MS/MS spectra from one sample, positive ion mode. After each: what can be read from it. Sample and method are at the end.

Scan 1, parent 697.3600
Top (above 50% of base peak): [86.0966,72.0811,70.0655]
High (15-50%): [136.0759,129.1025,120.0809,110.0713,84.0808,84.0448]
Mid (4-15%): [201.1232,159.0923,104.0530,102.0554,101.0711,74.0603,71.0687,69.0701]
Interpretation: Fragments with one fitting formula: 159.0923 C10H11N2+, 136.0759 C8H10NO+, 120.0809 C8H10N+, 110.0713 C5H8N3+, 102.0554 C4H8NO2+, 86.0966 C5H12N+, 84.0808 C5H10N+, 84.0448 C4H6NO+, 74.0603 C3H8NO+, 72.0811 C4H10N+, 70.0655 C4H8N+. Commonly read as 136.0759 (tyrosine immonium), 120.0809 (phenylalanine immonium), 110.0713 (histidine immonium), though other structures fit. tR 4.0 min.

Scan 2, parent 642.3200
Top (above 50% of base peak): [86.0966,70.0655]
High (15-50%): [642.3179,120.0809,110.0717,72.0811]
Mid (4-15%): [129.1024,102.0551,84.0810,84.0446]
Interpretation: Fragments with one fitting formula: 120.0809 C8H10N+, 102.0551 C4H8NO2+, 86.0966 C5H12N+, 84.0810 C5H10N+, 84.0446 C4H6NO+, 72.0811 C4H10N+, 70.0655 C4H8N+. Commonly read as 120.0809 (phenylalanine immonium), 86.0966 (leucine or isoleucine immonium), 70.0655 (proline immonium), though other structures fit. tR 3.9 min.

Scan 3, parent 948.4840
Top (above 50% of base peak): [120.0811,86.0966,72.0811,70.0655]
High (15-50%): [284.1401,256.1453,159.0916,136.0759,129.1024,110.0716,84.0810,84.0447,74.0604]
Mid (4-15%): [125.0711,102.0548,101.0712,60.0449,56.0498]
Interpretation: Fragments with one fitting formula: 159.0916 C10H11N2+, 136.0759 C8H10NO+, 125.0711 C6H9N2O+, 120.0811 C8H10N+, 102.0548 C4H8NO2+, 101.0712 C4H9N2O+, 86.0966 C5H12N+, 84.0810 C5H10N+, 84.0447 C4H6NO+, 74.0604 C3H8NO+, 72.0811 C4H10N+, 70.0655 C4H8N+, 60.0449 C2H6NO+, 56.0498 C3H6N+. Commonly read as 159.0916 (tryptophan immonium), 136.0759 (tyrosine immonium), 120.0811 (phenylalanine immonium), though other structures fit. tR 4.0 min.

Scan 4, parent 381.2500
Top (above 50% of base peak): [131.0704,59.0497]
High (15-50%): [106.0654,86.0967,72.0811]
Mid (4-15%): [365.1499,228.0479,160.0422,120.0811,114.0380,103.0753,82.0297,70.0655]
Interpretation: Ranked ion formulas (unconfirmed): C19H33N4O4+ (score 0.62, explains 76%). Top candidate: [M+H]+ of C19H32N4O4. If C19H33N4O4+: fragment formulas: 131.0704 C6H11O3+, 120.0811 C8H10N+, 106.0654 C7H8N+, 103.0753 C5H11O2+, 86.0967 C5H12N+, 82.0297 C4H4NO+, 72.0811 C4H10N+, 70.0655 C4H8N+, 59.0497 C3H7O+. tR 3.9 min.

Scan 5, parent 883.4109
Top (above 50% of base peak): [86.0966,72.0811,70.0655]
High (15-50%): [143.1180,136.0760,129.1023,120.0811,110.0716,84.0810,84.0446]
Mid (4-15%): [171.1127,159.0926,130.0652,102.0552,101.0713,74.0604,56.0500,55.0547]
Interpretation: Fragments with one fitting formula: 143.1180 C7H15N2O+, 136.0760 C8H10NO+, 120.0811 C8H10N+, 102.0552 C4H8NO2+, 101.0713 C4H9N2O+, 86.0966 C5H12N+, 84.0810 C5H10N+, 84.0446 C4H6NO+, 74.0604 C3H8NO+, 72.0811 C4H10N+, 70.0655 C4H8N+, 56.0500 C3H6N+. Commonly read as 136.0760 (tyrosine immonium), 120.0811 (phenylalanine immonium), 86.0966 (leucine or isoleucine immonium), though other structures fit. tR 4.0 min.

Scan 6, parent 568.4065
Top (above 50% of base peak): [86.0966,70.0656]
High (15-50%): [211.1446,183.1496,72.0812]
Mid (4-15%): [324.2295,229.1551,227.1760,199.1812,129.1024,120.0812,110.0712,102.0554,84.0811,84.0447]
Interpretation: C29H54N5O6+; most likely C29H53N5O6 as [M+H]+. No structure assigned. A better scan would help confirm this. tR 3.8 min.
Peak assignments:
  m/z 70.0656 C4H8N+
  m/z 72.0812 C4H10N+
  m/z 84.0447 C4H6NO+
  m/z 84.0811 C5H10N+
  m/z 86.0966 C5H12N+
  m/z 102.0554 C4H8NO2+
  m/z 110.0712 C5H8N3+
  m/z 120.0812 C8H10N+
  m/z 183.1496 C10H19N2O+
  m/z 199.1812 C11H23N2O+
  m/z 211.1446 C11H19N2O2+
  m/z 227.1760 C12H23N2O2+
  m/z 229.1551 C11H21N2O3+
  m/z 324.2295 C17H30N3O3+

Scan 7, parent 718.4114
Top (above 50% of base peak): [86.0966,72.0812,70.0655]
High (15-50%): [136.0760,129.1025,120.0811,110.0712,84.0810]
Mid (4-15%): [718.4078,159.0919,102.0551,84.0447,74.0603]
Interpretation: Fragments with one fitting formula: 159.0919 C10H11N2+, 136.0760 C8H10NO+, 120.0811 C8H10N+, 110.0712 C5H8N3+, 102.0551 C4H8NO2+, 86.0966 C5H12N+, 84.0810 C5H10N+, 84.0447 C4H6NO+, 74.0603 C3H8NO+, 72.0812 C4H10N+, 70.0655 C4H8N+. Commonly read as 136.0760 (tyrosine immonium), 120.0811 (phenylalanine immonium), 110.0712 (histidine immonium), though other structures fit. tR 3.9 min.

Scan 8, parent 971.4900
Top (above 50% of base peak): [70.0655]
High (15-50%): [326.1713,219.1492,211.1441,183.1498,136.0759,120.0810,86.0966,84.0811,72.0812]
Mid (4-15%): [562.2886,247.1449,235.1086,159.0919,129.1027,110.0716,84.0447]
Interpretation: C50H67N8O12+; most likely C50H66N8O12 as [M+H]+. No structure assigned. tR 3.9 min.
Peak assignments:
  m/z 70.0655 C4H8N+
  m/z 72.0812 C4H10N+
  m/z 84.0447 C4H6NO+
  m/z 84.0811 C5H10N+
  m/z 86.0966 C5H12N+
  m/z 110.0716 C5H8N3+
  m/z 120.0810 C8H10N+
  m/z 136.0759 C8H10NO+
  m/z 159.0919 C10H11N2+
  m/z 183.1498 C10H19N2O+
  m/z 211.1441 C11H19N2O2+
  m/z 219.1492 C13H19N2O+
  m/z 235.1086 C12H15N2O3+
  m/z 247.1449 C14H19N2O2+

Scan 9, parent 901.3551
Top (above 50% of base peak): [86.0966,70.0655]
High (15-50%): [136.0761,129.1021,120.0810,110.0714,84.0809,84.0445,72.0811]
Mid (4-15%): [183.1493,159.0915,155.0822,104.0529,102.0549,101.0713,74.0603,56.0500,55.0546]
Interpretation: Fragments with one fitting formula: 159.0915 C10H11N2+, 136.0761 C8H10NO+, 120.0810 C8H10N+, 110.0714 C5H8N3+, 102.0549 C4H8NO2+, 101.0713 C4H9N2O+, 86.0966 C5H12N+, 84.0809 C5H10N+, 84.0445 C4H6NO+, 74.0603 C3H8NO+, 72.0811 C4H10N+, 70.0655 C4H8N+, 56.0500 C3H6N+. Commonly read as 136.0761 (tyrosine immonium), 120.0810 (phenylalanine immonium), 110.0714 (histidine immonium), though other structures fit. tR 4.1 min.

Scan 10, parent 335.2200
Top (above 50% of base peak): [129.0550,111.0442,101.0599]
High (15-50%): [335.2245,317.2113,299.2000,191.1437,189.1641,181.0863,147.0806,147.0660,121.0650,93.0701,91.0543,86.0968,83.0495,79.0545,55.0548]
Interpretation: Neutral losses: 2 H2O to 299.2000. Fragments with one fitting formula: 129.0550 C6H9O3+, 121.0650 C8H9O+, 111.0442 C6H7O2+, 101.0599 C5H9O2+, 93.0701 C7H9+, 91.0543 C7H7+, 86.0968 C5H12N+, 83.0495 C5H7O+, 79.0545 C6H7+, 55.0548 C4H7+. Commonly read as 91.0543 (benzyl or tropylium), 86.0968 (leucine or isoleucine immonium), though other structures fit. tR 3.9 min.

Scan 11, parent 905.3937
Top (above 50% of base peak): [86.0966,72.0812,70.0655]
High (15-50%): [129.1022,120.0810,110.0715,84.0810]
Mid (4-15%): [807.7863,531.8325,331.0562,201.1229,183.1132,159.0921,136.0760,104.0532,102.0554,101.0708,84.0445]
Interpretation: Fragments with one fitting formula: 159.0921 C10H11N2+, 136.0760 C8H10NO+, 120.0810 C8H10N+, 110.0715 C5H8N3+, 102.0554 C4H8NO2+, 101.0708 C4H9N2O+, 86.0966 C5H12N+, 84.0810 C5H10N+, 84.0445 C4H6NO+, 72.0812 C4H10N+, 70.0655 C4H8N+. Commonly read as 120.0810 (phenylalanine immonium), 110.0715 (histidine immonium), 86.0966 (leucine or isoleucine immonium), though other structures fit. tR 3.9 min.

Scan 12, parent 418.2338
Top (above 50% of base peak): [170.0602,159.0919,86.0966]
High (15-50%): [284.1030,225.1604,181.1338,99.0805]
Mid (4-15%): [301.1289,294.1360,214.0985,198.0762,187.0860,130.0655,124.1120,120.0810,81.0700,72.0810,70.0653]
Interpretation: Tentative composition C22H32N3O5+. Likely class: Carboxylic acids and derivatives. tR 4.0 min.
Peak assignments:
  m/z 70.0653 C4H8N+
  m/z 72.0810 C4H10N+
  m/z 81.0700 C6H9+
  m/z 86.0966 C5H12N+
  m/z 99.0805 C6H11O+
  m/z 120.0810 C8H10N+
  m/z 124.1120 C8H14N+
  m/z 130.0655 C9H8N+
  m/z 159.0919 C10H11N2+
  m/z 170.0602 C11H8NO+
  m/z 181.1338 C10H17N2O+
  m/z 187.0860 C11H11N2O+
  m/z 198.0762 C9H12NO4+
  m/z 214.0985 C12H12N3O+
  m/z 225.1604 C12H21N2O2+ (loss of C10H11NO3)
Chance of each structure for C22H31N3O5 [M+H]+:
  COC(=O)C(NC(=O)C(Cc1c[nH]c2ccccc12)NC(=O)OC(C)(C)C)C(C)C: 0.11
  CC(C)CC(NC(=O)OC(C)(C)C)C(=O)NC(Cc1c[nH]c2ccccc12)C(=O)O: 0.04
  other: 0.85

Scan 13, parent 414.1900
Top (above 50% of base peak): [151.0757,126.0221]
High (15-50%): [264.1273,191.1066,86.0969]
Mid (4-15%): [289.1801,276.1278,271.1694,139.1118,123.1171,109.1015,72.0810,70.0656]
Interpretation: Fragments with one fitting formula: 86.0969 C5H12N+, 72.0810 C4H10N+, 70.0656 C4H8N+. Commonly read as 86.0969 (leucine or isoleucine immonium), though other structures fit. tR 4.0 min.

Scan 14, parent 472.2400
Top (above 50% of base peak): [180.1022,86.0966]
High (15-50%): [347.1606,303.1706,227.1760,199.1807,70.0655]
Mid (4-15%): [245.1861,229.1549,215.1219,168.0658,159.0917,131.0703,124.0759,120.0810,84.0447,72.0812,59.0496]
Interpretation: Fragments with one fitting formula: 168.0658 C8H10NO3+, 159.0917 C10H11N2+, 131.0703 C6H11O3+, 124.0759 C7H10NO+, 86.0966 C5H12N+, 72.0812 C4H10N+, 70.0655 C4H8N+, 59.0496 C3H7O+. Commonly read as 86.0966 (leucine or isoleucine immonium), 70.0655 (proline immonium), though other structures fit. Ranked ion formulas (unconfirmed): C20H34N5O8+ (score 0.17, explains 92%). tR 3.8 min.

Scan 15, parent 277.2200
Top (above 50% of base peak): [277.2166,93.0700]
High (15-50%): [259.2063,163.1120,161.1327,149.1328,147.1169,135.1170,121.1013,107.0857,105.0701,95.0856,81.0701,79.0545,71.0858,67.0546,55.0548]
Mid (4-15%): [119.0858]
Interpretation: Fragments with one fitting formula: 71.0858 C5H11+, 67.0546 C5H7+, 55.0548 C4H7+. tR 3.9 min.

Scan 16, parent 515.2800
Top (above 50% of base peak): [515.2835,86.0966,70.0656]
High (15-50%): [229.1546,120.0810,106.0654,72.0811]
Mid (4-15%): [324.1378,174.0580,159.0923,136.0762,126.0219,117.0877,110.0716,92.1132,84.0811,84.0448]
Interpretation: Fragments with one fitting formula: 136.0762 C8H10NO+, 120.0810 C8H10N+, 106.0654 C7H8N+, 86.0966 C5H12N+, 84.0811 C5H10N+, 72.0811 C4H10N+, 70.0656 C4H8N+. Commonly read as 120.0810 (phenylalanine immonium), 86.0966 (leucine or isoleucine immonium), 70.0656 (proline immonium), though other structures fit. tR 4.0 min.

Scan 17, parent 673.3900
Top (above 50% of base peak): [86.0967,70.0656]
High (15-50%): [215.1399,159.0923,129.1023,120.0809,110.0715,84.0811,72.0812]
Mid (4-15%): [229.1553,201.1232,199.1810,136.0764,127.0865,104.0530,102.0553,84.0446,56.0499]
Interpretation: Composition C34H53N6O8+; not identified further. A better scan would help confirm this. tR 3.9 min.
Peak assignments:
  m/z 56.0499 C3H6N+
  m/z 70.0656 C4H8N+
  m/z 72.0812 C4H10N+
  m/z 84.0446 C4H6NO+
  m/z 84.0811 C5H10N+
  m/z 86.0967 C5H12N+
  m/z 102.0553 C4H8NO2+
  m/z 110.0715 C5H8N3+
  m/z 120.0809 C8H10N+
  m/z 127.0865 C6H11N2O+
  m/z 136.0764 C8H10NO+
  m/z 159.0923 C10H11N2+
  m/z 199.1810 C11H23N2O+
  m/z 201.1232 C9H17N2O3+
  m/z 215.1399 C10H19N2O3+
  m/z 229.1553 C11H21N2O3+

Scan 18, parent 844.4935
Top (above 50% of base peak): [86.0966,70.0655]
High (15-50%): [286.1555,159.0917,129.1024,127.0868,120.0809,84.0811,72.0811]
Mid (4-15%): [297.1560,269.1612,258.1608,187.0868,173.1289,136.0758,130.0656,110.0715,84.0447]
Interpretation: Tentative composition C41H66N9O10+. Likely class: Polypeptides. A better scan would help confirm this. tR 3.8 min.
Peak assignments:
  m/z 70.0655 C4H8N+
  m/z 72.0811 C4H10N+
  m/z 84.0447 C4H6NO+
  m/z 84.0811 C5H10N+
  m/z 86.0966 C5H12N+
  m/z 110.0715 C5H8N3+
  m/z 120.0809 C8H10N+
  m/z 127.0868 C6H11N2O+
  m/z 130.0656 C9H8N+
  m/z 136.0758 C8H10NO+
  m/z 159.0917 C10H11N2+
  m/z 173.1289 C8H17N2O2+
  m/z 187.0868 C11H11N2O+
  m/z 258.1608 C15H20N3O+
  m/z 269.1612 C12H21N4O3+
  m/z 286.1555 C16H20N3O2+

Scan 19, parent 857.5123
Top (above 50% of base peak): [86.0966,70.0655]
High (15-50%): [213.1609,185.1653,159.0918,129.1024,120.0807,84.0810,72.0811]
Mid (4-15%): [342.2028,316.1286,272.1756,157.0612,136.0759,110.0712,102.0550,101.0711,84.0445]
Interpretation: Fragments with one fitting formula: 159.0918 C10H11N2+, 136.0759 C8H10NO+, 120.0807 C8H10N+, 110.0712 C5H8N3+, 102.0550 C4H8NO2+, 86.0966 C5H12N+, 84.0810 C5H10N+, 84.0445 C4H6NO+, 72.0811 C4H10N+, 70.0655 C4H8N+. Commonly read as 159.0918 (tryptophan immonium), 120.0807 (phenylalanine immonium), 86.0966 (leucine or isoleucine immonium), though other structures fit. tR 4.0 min.

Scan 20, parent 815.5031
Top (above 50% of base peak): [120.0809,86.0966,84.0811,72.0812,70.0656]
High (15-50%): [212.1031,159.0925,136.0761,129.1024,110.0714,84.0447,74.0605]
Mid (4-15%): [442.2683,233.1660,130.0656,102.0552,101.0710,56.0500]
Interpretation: Fragments with one fitting formula: 159.0925 C10H11N2+, 136.0761 C8H10NO+, 130.0656 C9H8N+, 120.0809 C8H10N+, 110.0714 C5H8N3+, 102.0552 C4H8NO2+, 101.0710 C4H9N2O+, 86.0966 C5H12N+, 84.0811 C5H10N+, 84.0447 C4H6NO+, 74.0605 C3H8NO+, 72.0812 C4H10N+, 70.0656 C4H8N+, 56.0500 C3H6N+. Commonly read as 159.0925 (tryptophan immonium), 136.0761 (tyrosine immonium), 120.0809 (phenylalanine immonium), though other structures fit. tR 3.9 min.

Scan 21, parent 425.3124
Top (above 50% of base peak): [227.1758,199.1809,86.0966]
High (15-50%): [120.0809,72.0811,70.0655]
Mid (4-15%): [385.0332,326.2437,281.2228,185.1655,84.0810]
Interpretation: Tentative composition C22H41N4O4+. tR 3.8 min.
Peak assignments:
  m/z 70.0655 C4H8N+
  m/z 72.0811 C4H10N+
  m/z 84.0810 C5H10N+
  m/z 86.0966 C5H12N+
  m/z 120.0809 C8H10N+
  m/z 185.1655 C10H21N2O+
  m/z 199.1809 C11H23N2O+
  m/z 227.1758 C12H23N2O2+ (loss of C10H18N2O2)
  m/z 281.2228 C16H29N2O2+ (loss of C6H12N2O2)
  m/z 326.2437 C17H32N3O3+ (loss of C5H9NO)

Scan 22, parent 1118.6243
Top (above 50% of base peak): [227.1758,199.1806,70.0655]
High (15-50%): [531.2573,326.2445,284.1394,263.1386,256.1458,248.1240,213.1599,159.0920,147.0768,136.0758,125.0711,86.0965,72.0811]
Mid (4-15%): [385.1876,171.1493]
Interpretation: Tentative composition C56H84N11O13+. Likely class: Polypeptides. tR 3.8 min.
Peak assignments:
  m/z 70.0655 C4H8N+
  m/z 72.0811 C4H10N+
  m/z 86.0965 C5H12N+
  m/z 125.0711 C6H9N2O+
  m/z 136.0758 C8H10NO+
  m/z 147.0768 C5H11N2O3+
  m/z 159.0920 C10H11N2+
  m/z 171.1493 C9H19N2O+
  m/z 199.1806 C11H23N2O+
  m/z 213.1599 C11H21N2O2+
  m/z 227.1758 C12H23N2O2+
  m/z 248.1240 C9H18N3O5+
  m/z 263.1386 C14H19N2O3+
  m/z 284.1394 C16H18N3O2+
  m/z 326.2445 C17H32N3O3+

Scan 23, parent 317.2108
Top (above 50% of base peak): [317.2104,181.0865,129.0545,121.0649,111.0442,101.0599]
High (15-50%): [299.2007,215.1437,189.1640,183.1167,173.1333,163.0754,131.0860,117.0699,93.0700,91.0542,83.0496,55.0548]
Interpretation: Neutral losses: H2O to 299.2007. Fragments with one fitting formula: 173.1333 C13H17+, 131.0860 C10H11+, 121.0649 C8H9O+, 117.0699 C9H9+, 111.0442 C6H7O2+, 101.0599 C5H9O2+, 93.0700 C7H9+, 91.0542 C7H7+, 83.0496 C5H7O+, 55.0548 C4H7+. Commonly read as 91.0542 (benzyl or tropylium), though other structures fit. tR 3.9 min.

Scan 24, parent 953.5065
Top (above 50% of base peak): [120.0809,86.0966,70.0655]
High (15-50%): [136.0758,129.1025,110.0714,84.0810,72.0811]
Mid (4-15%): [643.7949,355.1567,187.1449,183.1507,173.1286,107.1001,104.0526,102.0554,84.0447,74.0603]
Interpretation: C44H70N10NaO12+; most likely C44H70N10O12 as [M+Na]+. No structure assigned. This ion alone may not settle the call. tR 3.8 min.
Peak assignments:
  m/z 70.0655 C4H8N+
  m/z 72.0811 C4H10N+
  m/z 74.0603 C3H8NO+
  m/z 84.0447 C4H6NO+
  m/z 84.0810 C5H10N+
  m/z 86.0966 C5H12N+
  m/z 102.0554 C4H8NO2+
  m/z 110.0714 C5H8N3+
  m/z 120.0809 C8H10N+
  m/z 136.0758 C8H10NO+
  m/z 173.1286 C8H17N2O2+
  m/z 187.1449 C9H19N2O2+

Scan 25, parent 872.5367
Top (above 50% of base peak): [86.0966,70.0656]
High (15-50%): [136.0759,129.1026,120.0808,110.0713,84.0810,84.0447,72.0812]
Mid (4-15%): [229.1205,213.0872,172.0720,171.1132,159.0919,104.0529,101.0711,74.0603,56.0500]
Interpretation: Fragments with one fitting formula: 159.0919 C10H11N2+, 136.0759 C8H10NO+, 120.0808 C8H10N+, 110.0713 C5H8N3+, 101.0711 C4H9N2O+, 86.0966 C5H12N+, 84.0810 C5H10N+, 84.0447 C4H6NO+, 74.0603 C3H8NO+, 72.0812 C4H10N+, 70.0656 C4H8N+, 56.0500 C3H6N+. Commonly read as 136.0759 (tyrosine immonium), 120.0808 (phenylalanine immonium), 110.0713 (histidine immonium), though other structures fit. tR 4.0 min.

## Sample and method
Source: Mus musculus
Mass spectrometer: Q Exactive
Material: colon
Method: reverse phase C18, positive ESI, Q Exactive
Extract: methanol-water (1:1)
Project: ABX 3D Mouse Plates 1-16
